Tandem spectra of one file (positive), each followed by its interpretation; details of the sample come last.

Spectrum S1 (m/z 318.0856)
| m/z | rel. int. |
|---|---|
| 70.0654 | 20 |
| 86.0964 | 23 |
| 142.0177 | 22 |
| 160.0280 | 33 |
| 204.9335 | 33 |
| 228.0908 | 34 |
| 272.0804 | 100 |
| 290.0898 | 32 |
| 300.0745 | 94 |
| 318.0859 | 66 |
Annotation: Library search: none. No formula scored well. Losses from the precursor: H2O to 300.0745, CO to 290.0898, CH2O2 to 272.0804. Small ions: 86.0964 C5H12N+, 70.0654 C4H8N+. Often a marker: 86.0964 (leucine or isoleucine immonium), 70.0654 (proline immonium); isomers are possible. RT = 1.6 min

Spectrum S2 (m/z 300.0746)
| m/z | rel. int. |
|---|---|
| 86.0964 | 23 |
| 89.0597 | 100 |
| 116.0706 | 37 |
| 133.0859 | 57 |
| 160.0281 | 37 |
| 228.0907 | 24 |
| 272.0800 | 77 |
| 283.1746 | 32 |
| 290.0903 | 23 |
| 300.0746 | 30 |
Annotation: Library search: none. Formula candidates: C9H18NO8S+ (score 0.38, explains 69%); C12H15ClN3O4+ (score 0.09, explains 70%). Losses from the precursor: CO to 272.0800. Small ions: 116.0706 C5H10NO2+, 89.0597 C4H9O2+, 86.0964 C5H12N+. Often a marker: 89.0597 (polyethylene glycol unit), 86.0964 (leucine or isoleucine immonium); isomers are possible. RT = 1.7 min

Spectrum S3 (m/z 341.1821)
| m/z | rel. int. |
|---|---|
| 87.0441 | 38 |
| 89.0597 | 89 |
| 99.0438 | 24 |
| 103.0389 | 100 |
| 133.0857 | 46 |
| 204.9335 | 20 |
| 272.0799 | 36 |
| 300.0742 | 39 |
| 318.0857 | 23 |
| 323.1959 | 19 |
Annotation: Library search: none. No formula scored well. Small ions: 103.0389 C4H7O3+, 99.0438 C5H7O2+, 89.0597 C4H9O2+, 87.0441 C4H7O2+. Often a marker: 89.0597 (polyethylene glycol unit); isomers are possible. RT = 1.7 min

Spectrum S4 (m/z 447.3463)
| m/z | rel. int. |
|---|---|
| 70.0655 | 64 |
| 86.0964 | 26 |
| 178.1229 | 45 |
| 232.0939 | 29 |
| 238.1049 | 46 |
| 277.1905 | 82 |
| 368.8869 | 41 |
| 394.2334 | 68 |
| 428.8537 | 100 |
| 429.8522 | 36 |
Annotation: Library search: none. No formula scored well. Small ions: 86.0964 C5H12N+, 70.0655 C4H8N+. Often a marker: 86.0964 (leucine or isoleucine immonium), 70.0655 (proline immonium); isomers are possible. RT = 1.7 min

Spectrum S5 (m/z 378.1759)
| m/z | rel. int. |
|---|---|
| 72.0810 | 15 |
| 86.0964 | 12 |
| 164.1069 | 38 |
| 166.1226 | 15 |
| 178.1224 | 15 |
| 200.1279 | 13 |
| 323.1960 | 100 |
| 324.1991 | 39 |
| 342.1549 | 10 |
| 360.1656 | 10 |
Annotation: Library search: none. No formula scored well. Losses from the precursor: 2 H2O to 342.1549. Small ions: 166.1226 C10H16NO+, 164.1069 C10H14NO+, 86.0964 C5H12N+, 72.0810 C4H10N+. RT = 1.7 min

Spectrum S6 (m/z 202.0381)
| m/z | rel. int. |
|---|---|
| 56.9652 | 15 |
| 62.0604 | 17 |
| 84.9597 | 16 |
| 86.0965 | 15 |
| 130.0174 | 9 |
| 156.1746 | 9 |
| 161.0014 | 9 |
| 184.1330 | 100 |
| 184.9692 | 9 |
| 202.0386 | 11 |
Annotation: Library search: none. No formula scored well. Small ions: 62.0604 C2H8NO+. RT = 1.7 min

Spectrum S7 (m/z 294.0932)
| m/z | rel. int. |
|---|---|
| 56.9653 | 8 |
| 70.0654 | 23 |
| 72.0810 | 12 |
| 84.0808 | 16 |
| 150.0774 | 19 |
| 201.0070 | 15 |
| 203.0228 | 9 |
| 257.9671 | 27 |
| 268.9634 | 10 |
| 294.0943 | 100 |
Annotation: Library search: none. No formula scored well. Small ions: 150.0774 C6H8N5+, 84.0808 C5H10N+, 72.0810 C4H10N+, 70.0654 C4H8N+. Often a marker: 84.0808 (lysine or pipecolate immonium), 70.0654 (proline immonium); isomers are possible. RT = 1.7 min

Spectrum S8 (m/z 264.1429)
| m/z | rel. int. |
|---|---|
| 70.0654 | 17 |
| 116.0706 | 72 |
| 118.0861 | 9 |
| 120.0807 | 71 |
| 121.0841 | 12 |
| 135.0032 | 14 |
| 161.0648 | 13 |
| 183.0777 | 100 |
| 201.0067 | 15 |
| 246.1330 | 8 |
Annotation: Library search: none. No formula scored well. Small ions: 120.0807 C8H10N+, 118.0861 C5H12NO2+, 116.0706 C5H10NO2+, 70.0654 C4H8N+. Often a marker: 120.0807 (phenylalanine immonium), 70.0654 (proline immonium); isomers are possible. RT = 1.8 min

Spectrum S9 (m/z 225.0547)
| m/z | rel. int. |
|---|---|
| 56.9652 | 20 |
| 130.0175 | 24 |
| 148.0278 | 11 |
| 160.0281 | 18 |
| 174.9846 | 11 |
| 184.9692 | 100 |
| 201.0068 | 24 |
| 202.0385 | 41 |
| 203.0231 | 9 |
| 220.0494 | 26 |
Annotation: Reads as calcium adduct ion (CaC8H13N2O3+). RT = 1.8 min

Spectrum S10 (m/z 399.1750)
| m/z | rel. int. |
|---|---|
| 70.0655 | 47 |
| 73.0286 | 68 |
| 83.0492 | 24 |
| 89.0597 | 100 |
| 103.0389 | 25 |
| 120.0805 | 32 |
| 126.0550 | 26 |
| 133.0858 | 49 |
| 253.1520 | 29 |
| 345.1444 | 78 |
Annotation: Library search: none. Formula candidates: C18H27N2O8+ (score 0.16, explains 85%). Losses from the precursor: 3 H2O to 345.1444. Small ions: 126.0550 C6H8NO2+, 120.0805 C8H10N+, 103.0389 C4H7O3+, 89.0597 C4H9O2+, 83.0492 C5H7O+, 73.0286 C3H5O2+, 70.0655 C4H8N+. Often a marker: 120.0805 (phenylalanine immonium), 89.0597 (polyethylene glycol unit), 70.0655 (proline immonium); isomers are possible. RT = 1.8 min

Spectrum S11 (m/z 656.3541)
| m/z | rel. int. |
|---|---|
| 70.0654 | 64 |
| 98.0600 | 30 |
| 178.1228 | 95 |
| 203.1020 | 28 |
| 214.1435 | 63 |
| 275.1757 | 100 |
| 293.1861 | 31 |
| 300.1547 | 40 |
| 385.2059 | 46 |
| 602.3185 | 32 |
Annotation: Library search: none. No formula scored well. Small ions: 98.0600 C5H8NO+, 70.0654 C4H8N+. Often a marker: 70.0654 (proline immonium); isomers are possible. RT = 1.8 min

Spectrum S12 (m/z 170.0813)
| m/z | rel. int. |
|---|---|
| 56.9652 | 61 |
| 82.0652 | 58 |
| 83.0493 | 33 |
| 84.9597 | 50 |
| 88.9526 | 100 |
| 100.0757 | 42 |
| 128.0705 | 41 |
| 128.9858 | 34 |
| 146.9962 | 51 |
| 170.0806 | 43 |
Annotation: Ion formula probably C8H12NO3+. Much of the strong signal is not assigned to this ion. RT = 1.8 min

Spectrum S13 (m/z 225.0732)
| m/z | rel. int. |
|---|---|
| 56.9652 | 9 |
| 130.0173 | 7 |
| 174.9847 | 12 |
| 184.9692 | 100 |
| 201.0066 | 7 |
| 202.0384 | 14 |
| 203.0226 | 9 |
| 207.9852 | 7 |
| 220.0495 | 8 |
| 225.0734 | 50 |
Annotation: Ion formula probably C9H14NaO5+. This ion alone may not settle the call. Much of the strong signal is not assigned to this ion. RT = 1.8 min

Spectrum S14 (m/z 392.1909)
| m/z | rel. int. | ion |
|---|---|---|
| 149.0233 | 18 | C8H5O3+ |
| 210.1124 | 27 | C11H16NO3+ |
| 228.1230 | 27 | C11H18NO4+ |
| 230.1385 | 26 | C11H20NO4+ |
| 245.1254 | 33 |  |
| 246.1332 | 25 | C11H20NO5+ |
| 307.1644 | 24 |  |
| 355.1864 | 46 |  |
| 356.1671 | 43 |  |
| 374.1808 | 100 | C17H28NO8+ loss of H2O |
Annotation: Ion C17H30NO9+, likely [M+H]+ of C17H29NO9; structure open. RT = 1.9 min

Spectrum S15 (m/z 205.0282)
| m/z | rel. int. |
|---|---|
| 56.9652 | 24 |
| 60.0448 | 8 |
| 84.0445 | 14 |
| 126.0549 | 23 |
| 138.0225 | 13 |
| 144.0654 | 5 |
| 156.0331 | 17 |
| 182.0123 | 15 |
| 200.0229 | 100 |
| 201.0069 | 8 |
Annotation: Reads as calcium adduct ion (CaC5H12N3OCl+). RT = 1.9 min

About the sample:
Sample origin: Homo sapiens
Acquired on: Q Exactive
Study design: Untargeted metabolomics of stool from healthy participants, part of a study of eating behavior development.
Method: C18 RP-UHPLC, Q Exactive, positive mode
Clinical group: healthy
Material: stool
Extract: ethanol-water (9:1)
Title: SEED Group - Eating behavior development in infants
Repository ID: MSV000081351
